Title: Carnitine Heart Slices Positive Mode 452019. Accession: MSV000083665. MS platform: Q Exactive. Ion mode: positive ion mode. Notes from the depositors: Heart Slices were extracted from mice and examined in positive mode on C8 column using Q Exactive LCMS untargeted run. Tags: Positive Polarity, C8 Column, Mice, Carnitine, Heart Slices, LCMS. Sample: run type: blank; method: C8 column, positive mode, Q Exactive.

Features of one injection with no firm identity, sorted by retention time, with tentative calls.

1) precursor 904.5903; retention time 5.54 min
627.5330 (72) 605.5462 (47) 603.5306 (62)
184.0731 (54)(C5H15NO4P+) 109.1014 (34)(C8H13+) 95.0858 (93)(C7H11+)
93.0702 (47)(C7H9+) 91.0544 (39)(C7H7+) 83.0859 (36)(C6H11+)
81.0703 (100)(C6H9+) 79.0547 (42)(C6H7+) 71.0861 (39)(C5H11+)
69.0704 (50)(C5H9+) 67.0548 (96)(C5H7+)
Which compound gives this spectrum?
Ion formula probably C47H87NO13P+. Estimated probability 0.80.

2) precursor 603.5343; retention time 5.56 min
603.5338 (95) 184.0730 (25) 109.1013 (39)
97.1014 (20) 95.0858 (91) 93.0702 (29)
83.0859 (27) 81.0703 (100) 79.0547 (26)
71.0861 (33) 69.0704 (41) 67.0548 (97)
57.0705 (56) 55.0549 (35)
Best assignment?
By mass alone: 109.1013 C8H13+, 97.1014 C7H13+, 95.0858 C7H11+, 93.0702 C7H9+, 83.0859 C6H11+, 81.0703 C6H9+, 79.0547 C6H7+, 71.0861 C5H11+, 69.0704 C5H9+, 67.0548 C5H7+, 57.0705 C4H9+, 55.0549 C4H7+.

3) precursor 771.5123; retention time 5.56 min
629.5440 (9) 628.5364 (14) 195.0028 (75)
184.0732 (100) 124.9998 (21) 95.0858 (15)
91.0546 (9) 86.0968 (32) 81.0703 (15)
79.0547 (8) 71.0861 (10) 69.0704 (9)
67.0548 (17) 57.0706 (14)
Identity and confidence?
By mass alone: 95.0858 C7H11+, 91.0546 C7H7+, 86.0968 C5H12N+, 81.0703 C6H9+, 79.0547 C6H7+, 71.0861 C5H11+, 69.0704 C5H9+, 67.0548 C5H7+, 57.0706 C4H9+.

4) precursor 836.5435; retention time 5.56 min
651.5330 (5) 185.0767 (6) 184.0731 (100)(C5H15NO4P+)
124.9998 (23)(C2H6O4P+) 104.1072 (2) 98.9844 (4)(H4O4P+)
91.0545 (2) 86.0968 (33)(C5H12N+) 81.0704 (2)
71.0735 (4) 67.0548 (2) 60.0814 (6)(C3H10N+)
Annotation?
Likely formula C46H78NO10P ([M+H]+, ion C46H79NO10P+). A better scan would help confirm this. Estimated probability 0.89.

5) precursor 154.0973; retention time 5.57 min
154.0972 (29)(C7H12N3O+ (precursor)) 152.0816 (33) 136.0867 (32)(C7H10N3+ (H2O lost))
117.9595 (26) 112.0872 (100)(C5H10N3+ (C2H2O lost)) 112.0181 (94)
111.0917 (35)(C6H11N2+ (HNCO lost)) 111.0203 (55) 110.0714 (62)(C5H8N3+ (C2H4O lost))
95.0606 (45)(C5H7N2+ (C2H5NO lost)) 89.0023 (84) 88.0046 (66)
83.0496 (45)(C5H7O+ (C2H5N3 lost)) 70.0657 (28)(C4H8N+ (C3H4N2O lost))
Identity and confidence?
Likely formula C7H11N3O ([M+H]+, ion C7H12N3O+). Estimated probability 0.83.
Ranked candidates for C7H11N3O [M+H]+: N-Acetylhistamine, CC(=O)NCCc1c[nH]cn1, p=14%; none of these, p=86%

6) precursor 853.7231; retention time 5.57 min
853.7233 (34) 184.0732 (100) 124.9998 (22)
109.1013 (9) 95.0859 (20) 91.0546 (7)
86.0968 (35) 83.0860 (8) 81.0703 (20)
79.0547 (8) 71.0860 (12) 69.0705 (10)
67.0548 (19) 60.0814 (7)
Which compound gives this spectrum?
By mass alone: 109.1013 C8H13+, 95.0859 C7H11+, 91.0546 C7H7+, 86.0968 C5H12N+, 83.0860 C6H11+, 81.0703 C6H9+, 79.0547 C6H7+, 71.0860 C5H11+, 69.0705 C5H9+, 67.0548 C5H7+, 60.0814 C3H10N+.

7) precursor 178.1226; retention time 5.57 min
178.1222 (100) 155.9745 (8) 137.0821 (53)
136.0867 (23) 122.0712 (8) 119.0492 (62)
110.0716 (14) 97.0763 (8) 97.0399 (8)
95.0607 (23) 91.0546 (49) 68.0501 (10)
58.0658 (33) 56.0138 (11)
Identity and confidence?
Ion formula C11H16NO+; adduct and structure open.

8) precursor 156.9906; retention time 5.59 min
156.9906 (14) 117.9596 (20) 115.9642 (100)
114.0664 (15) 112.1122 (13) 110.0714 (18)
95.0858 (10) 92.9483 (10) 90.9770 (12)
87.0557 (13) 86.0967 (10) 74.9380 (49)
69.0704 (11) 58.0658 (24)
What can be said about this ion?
Likely inorganic or metal-containing ion. A better scan would help confirm this. Estimated probability 0.78.

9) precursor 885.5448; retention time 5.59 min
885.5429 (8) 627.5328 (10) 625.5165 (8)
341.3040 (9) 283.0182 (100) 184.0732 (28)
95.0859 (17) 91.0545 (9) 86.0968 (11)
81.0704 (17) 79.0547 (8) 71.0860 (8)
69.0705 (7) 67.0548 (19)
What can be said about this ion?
By mass alone: 95.0859 C7H11+, 91.0545 C7H7+, 86.0968 C5H12N+, 81.0704 C6H9+, 79.0547 C6H7+, 71.0860 C5H11+, 69.0705 C5H9+, 67.0548 C5H7+.

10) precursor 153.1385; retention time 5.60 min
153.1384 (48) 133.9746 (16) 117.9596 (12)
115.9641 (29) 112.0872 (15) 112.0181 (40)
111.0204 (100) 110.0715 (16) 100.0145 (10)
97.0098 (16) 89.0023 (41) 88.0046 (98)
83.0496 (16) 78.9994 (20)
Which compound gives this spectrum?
Ion formula C9H17N2+; adduct and structure open. A better scan would help confirm this. Some main peaks are unassigned, so the spectrum may be mixed.

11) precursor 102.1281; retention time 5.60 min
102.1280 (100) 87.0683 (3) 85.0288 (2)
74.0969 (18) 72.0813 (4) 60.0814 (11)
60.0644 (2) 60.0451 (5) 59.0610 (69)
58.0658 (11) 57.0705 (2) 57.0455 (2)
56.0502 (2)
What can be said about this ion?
Ion formula C6H16N+; adduct and structure open.

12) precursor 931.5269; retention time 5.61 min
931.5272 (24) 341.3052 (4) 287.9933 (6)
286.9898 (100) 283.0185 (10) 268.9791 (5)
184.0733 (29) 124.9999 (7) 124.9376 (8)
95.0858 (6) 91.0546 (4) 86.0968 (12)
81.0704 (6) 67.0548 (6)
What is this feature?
By mass alone: 95.0858 C7H11+, 86.0968 C5H12N+, 81.0704 C6H9+, 67.0548 C5H7+.

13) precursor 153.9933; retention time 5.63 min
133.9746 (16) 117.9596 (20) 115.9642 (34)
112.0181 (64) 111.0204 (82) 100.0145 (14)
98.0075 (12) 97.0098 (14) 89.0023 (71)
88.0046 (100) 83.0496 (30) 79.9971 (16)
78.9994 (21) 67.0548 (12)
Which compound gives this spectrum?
No confident match or formula.

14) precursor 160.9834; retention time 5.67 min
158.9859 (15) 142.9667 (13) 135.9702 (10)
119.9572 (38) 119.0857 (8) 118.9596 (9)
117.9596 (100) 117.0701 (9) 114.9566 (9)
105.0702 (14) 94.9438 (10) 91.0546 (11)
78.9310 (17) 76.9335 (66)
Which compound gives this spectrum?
Likely inorganic or metal-containing ion. Estimated probability 0.80.

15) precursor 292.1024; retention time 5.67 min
292.1003 (38)(C11H18NO8+ (precursor)) 290.2681 (76) 274.0911 (58)
242.2473 (31) 197.0433 (39) 167.0339 (58)(C8H7O4+)
151.0387 (34)(C8H7O3+) 121.0284 (100)(C7H5O2+) 95.0495 (31)(C6H7O+)
88.0761 (30)(C4H10NO+) 81.0704 (44)(C6H9+) 79.0546 (37)(C6H7+)
67.0547 (41)(C5H7+) 60.0451 (36)(C2H6NO+)
Which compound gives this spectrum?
Likely formula C11H17NO8 ([M+H]+, ion C11H18NO8+). Estimated probability 0.73.
Ranked candidates: 5-N-Acetyl-2-deoxy-2,3-didehydro-neuraminic acid, CC(=O)NC1C(O)C=C(C(=O)O)OC1C(O)C(O)CO as [M+H]+, p=17%; N-acetylneuraminate, CC(=O)NC1C(O)CC(O)(C(=O)O)OC1C(O)C(O)CO as [M+H-H2O]+, p=17%; CC(=O)NC1C2CC(O)(OC1C(O)C(O)CO)C(=O)O2 as [M+H]+, p=10%; N-acetyl-2,7-anhydro-alpha-neuraminic acid, CC(=O)NC1C(O)CC2(C(=O)O)OC(C(O)CO)C1O2 as [M+H]+, p=4%; CC(=O)NC1C=C(C(=O)O)OC(C(O)C(O)CO)C1O as [M+H]+, p=4%; none of these, p=48%

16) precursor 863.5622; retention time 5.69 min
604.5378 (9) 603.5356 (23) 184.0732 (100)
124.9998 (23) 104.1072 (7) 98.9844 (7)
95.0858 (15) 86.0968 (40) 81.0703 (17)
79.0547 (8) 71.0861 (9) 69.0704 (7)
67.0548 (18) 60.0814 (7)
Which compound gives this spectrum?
By mass alone: 104.1072 C5H14NO+, 95.0858 C7H11+, 86.0968 C5H12N+, 81.0703 C6H9+, 79.0547 C6H7+, 71.0861 C5H11+, 69.0704 C5H9+, 67.0548 C5H7+, 60.0814 C3H10N+.

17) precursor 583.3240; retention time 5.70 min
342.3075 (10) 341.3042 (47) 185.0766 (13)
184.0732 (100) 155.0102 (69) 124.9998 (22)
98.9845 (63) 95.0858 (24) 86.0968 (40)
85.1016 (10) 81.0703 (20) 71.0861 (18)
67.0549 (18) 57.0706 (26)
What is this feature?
By mass alone: 95.0858 C7H11+, 86.0968 C5H12N+, 85.1016 C6H13+, 81.0703 C6H9+, 71.0861 C5H11+, 67.0549 C5H7+, 57.0706 C4H9+.

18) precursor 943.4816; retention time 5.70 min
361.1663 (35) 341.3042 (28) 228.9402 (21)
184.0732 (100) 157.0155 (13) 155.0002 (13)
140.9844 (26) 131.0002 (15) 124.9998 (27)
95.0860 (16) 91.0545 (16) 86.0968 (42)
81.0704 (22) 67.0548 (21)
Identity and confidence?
By mass alone: 95.0860 C7H11+, 91.0545 C7H7+, 86.0968 C5H12N+, 81.0704 C6H9+, 67.0548 C5H7+.

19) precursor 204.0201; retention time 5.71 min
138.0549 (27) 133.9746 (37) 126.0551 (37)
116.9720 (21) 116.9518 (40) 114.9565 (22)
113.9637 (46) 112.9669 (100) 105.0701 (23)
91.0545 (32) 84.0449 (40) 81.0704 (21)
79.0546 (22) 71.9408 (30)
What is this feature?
By mass alone: 126.0551 C6H8NO2+.

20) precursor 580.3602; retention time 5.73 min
580.3604 (9)(C28H55NO9P+ (precursor)) 578.5218 (10) 184.0732 (100)(C5H15NO4P+)
124.9999 (24)(C2H6O4P+) 98.9844 (5)(H4O4P+) 95.0859 (10)(C7H11+)
86.0968 (38)(C5H12N+) 81.0703 (8)(C6H9+) 71.0861 (6)(C5H11+)
69.0704 (6)(C5H9+) 67.0548 (9)(C5H7+) 60.0814 (7)(C3H10N+)
57.0706 (10)(C4H9+) 55.0549 (5)(C4H7+)
What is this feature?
Likely formula C28H54NO9P ([M+H]+, ion C28H55NO9P+). Class: Glycerophospholipids. Estimated probability 0.80.

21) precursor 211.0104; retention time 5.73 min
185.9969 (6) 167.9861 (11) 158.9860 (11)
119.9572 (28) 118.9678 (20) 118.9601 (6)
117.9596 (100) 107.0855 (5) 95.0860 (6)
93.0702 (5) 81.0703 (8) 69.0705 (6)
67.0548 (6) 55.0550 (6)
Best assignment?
Likely inorganic or metal-containing ion. Estimated probability 0.80.

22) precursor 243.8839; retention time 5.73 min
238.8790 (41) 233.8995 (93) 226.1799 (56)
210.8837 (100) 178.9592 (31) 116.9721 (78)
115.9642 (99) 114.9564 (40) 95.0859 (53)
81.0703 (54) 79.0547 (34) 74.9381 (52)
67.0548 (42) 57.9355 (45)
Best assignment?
Likely inorganic or metal-containing ion. A better scan would help confirm this. Estimated probability 0.78.

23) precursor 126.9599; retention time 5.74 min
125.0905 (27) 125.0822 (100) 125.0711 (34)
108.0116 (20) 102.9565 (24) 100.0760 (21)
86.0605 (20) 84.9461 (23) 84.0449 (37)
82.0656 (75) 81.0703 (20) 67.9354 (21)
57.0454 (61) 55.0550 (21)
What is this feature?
No annotation.

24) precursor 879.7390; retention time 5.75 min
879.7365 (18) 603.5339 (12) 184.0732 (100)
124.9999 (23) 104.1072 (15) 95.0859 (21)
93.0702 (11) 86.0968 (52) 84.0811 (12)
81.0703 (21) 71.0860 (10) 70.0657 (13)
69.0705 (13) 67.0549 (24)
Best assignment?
By mass alone: 104.1072 C5H14NO+, 95.0859 C7H11+, 93.0702 C7H9+, 86.0968 C5H12N+, 84.0811 C5H10N+, 81.0703 C6H9+, 71.0860 C5H11+, 70.0657 C4H8N+, 69.0705 C5H9+, 67.0549 C5H7+.

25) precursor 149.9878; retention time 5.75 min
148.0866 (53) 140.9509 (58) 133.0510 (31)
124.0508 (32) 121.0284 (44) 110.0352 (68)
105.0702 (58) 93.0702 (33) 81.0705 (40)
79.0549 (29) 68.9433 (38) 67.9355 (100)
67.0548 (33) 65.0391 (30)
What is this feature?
Unknown.

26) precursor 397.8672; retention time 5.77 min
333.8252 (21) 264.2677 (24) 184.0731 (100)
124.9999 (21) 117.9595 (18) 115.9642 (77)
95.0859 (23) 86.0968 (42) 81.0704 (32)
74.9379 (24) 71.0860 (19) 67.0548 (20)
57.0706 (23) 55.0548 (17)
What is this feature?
Likely inorganic or metal-containing ion. A better scan would help confirm this. Estimated probability 0.78.

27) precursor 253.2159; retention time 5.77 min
233.8995 (100) 210.8838 (40) 115.9641 (84)
109.1013 (24)(C8H13+) 95.0858 (42)(C7H11+) 93.0702 (24)(C7H9+)
83.0860 (26)(C6H11+) 81.0703 (38)(C6H9+) 74.9381 (26)
71.0861 (23)(C5H11+) 69.0704 (38)(C5H9+) 67.0548 (30)(C5H7+)
57.0706 (40)(C4H9+) 55.0549 (28)(C4H7+)
What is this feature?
Ion formula probably C16H29O2+. Estimated probability 0.75.

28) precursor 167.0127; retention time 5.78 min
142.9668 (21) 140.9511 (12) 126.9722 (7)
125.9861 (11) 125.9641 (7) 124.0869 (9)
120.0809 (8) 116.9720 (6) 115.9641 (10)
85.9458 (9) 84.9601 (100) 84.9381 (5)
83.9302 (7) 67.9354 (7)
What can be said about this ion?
Likely inorganic or metal-containing ion. Estimated probability 0.65.

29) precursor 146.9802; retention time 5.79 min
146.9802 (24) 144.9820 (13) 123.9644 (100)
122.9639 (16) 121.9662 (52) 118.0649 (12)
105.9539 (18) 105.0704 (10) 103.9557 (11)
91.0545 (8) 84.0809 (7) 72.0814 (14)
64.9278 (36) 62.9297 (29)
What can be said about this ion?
Likely inorganic or metal-containing ion. Estimated probability 0.80.
